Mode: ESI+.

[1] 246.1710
strong (>30%): 172.131 228.159 [C12H22NO3+]
medium (5-30%): 86.099 182.150 184.134 [C10H18NO2+] 210.148 [C12H20NO2+] 211.137 227.128 229.168 230.177
Annotation: Tentative composition C12H24NO4+. Estimated probability 0.73. RT = 140 s

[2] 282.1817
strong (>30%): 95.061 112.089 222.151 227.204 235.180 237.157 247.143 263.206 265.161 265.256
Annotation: Mass differences fit H2O + NH3 to 247.143. Fragments with one fitting formula: 95.061 C5H7N2+. RT = 141 s

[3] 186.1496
strong (>30%): 123.079 144.139 [C8H18NO+] 186.148 [C10H20NO2+ precursor]
medium (5-30%): 98.095 [C6H12N+] 125.093 126.130 141.093 [C8H13O2+] 145.119 145.144 169.085
Annotation: Ion formula C10H20NO2+; adduct and structure open. This scan alone may not settle the call. Estimated probability 0.98. RT = 141 s.
Possible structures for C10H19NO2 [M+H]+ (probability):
- N-(7-oxooctyl)acetamide, CC(=O)CCCCCCNC(C)=O (14%)
- N-(8-oxooctyl)acetamide, CC(=O)NCCCCCCCC=O (6%)
- N-acetyl-N-hexylacetamide, CCCCCCN(C(C)=O)C(C)=O (4%)
- N-acetyloctanamide, CCCCCCCC(=O)NC(C)=O (4%)
- something else (72%)

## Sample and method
Sample origin: Homo sapiens
Mass spectrometer: maXis
This injection: method: reverse phase C18, positive ESI, maXis II; treatment: decomposition of donor body outdoors; material: skin swab; extract: 80% methanol; clinical group: deceased
Data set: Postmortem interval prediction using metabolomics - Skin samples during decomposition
